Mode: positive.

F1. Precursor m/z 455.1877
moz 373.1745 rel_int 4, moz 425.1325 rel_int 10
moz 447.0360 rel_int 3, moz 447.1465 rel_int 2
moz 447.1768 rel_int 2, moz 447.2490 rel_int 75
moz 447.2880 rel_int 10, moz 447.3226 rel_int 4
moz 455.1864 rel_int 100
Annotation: Ion formula probably C20H32NaO10+. This ion alone may not settle the call. tR 28 s.

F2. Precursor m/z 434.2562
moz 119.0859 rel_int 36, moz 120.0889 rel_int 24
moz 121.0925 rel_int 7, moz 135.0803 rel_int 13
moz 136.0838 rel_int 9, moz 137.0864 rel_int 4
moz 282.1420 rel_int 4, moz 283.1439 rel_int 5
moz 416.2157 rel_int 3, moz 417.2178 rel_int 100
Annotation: By mass alone: 119.0859 C9H11+. No formula scored well. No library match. tR 37 s.

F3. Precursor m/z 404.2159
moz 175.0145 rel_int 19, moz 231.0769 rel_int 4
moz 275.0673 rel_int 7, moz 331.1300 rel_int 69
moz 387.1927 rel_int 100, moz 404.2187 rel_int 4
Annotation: Candidate ion formulas, none certain: C21H30N3O5+ (92% of fragment height). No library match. tR 45 s.

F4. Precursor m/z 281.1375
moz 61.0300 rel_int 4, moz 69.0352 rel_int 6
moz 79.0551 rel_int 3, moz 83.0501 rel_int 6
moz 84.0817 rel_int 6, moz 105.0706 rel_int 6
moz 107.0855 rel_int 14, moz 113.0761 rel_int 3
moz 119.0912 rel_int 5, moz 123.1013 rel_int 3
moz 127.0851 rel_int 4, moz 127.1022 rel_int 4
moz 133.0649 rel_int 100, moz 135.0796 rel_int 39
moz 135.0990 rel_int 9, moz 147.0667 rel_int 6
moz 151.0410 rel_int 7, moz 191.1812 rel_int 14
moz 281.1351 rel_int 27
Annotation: The ion is C15H21O5+. A better scan would help confirm this. (p = 0.94). tR 50 s.
Peaks: 135.0796: C9H11O+ | 133.0649: C9H9O+ | 107.0855: C8H11+ | 105.0706: C8H9+ | 83.0501: C5H7O+

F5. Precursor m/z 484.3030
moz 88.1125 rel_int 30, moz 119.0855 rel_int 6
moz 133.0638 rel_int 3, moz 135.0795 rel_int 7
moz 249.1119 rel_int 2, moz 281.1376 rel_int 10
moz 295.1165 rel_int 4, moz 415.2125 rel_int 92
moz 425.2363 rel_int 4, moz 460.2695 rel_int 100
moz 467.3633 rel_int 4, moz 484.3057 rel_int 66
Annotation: By mass alone: 119.0855 C9H11+, 88.1125 C5H14N+. No formula scored well. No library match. tR 56 s.

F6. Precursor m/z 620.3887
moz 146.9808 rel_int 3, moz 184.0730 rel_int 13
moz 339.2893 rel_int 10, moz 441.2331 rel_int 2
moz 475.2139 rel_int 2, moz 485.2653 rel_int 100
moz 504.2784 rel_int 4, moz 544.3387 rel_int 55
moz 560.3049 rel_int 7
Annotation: Ion formula probably C31H59NO9P+. A better scan would help confirm this. tR 112 s.

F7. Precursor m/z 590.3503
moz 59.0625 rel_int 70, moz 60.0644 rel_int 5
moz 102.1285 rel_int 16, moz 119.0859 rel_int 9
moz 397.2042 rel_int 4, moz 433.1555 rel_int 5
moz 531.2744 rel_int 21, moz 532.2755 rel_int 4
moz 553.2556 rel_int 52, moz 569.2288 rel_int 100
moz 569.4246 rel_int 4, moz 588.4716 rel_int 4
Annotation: Precursor loses C3H9N to 531.2744. By mass alone: 119.0859 C9H11+, 102.1285 C6H16N+. No formula scored well. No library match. tR 130 s.

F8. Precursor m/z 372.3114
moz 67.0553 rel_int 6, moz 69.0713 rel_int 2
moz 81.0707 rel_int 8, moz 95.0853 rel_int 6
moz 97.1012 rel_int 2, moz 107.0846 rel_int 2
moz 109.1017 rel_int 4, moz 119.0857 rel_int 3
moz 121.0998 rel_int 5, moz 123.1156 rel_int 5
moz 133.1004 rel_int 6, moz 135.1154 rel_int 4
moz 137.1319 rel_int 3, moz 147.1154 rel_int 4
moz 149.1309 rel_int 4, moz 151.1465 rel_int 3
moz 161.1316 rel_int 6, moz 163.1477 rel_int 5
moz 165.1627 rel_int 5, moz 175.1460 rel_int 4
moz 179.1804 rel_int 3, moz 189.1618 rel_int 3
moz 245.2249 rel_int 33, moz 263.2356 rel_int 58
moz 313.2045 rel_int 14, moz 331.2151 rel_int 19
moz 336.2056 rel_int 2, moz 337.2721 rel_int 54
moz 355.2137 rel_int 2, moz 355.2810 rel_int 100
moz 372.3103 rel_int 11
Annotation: The ion is C21H42NO4+. Likely class: Fatty Acyls. (p = 1.00). tR 134 s.
Peaks: 372.3103: C21H42NO4+ precursor | 337.2721: C21H37O3+ loss of H2O + NH3 | 263.2356: C18H31O+ | 245.2249: C18H29+ | 165.1627: C12H21+ | 163.1477: C12H19+ | 161.1316: C12H17+ | 133.1004: C10H13+ | 109.1017: C8H13+ | 95.0853: C7H11+ | 81.0707: C6H9+ | 67.0553: C5H7+

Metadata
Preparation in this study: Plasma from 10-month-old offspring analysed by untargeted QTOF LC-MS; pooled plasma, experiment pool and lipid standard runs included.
Run type: pooled QC
Project: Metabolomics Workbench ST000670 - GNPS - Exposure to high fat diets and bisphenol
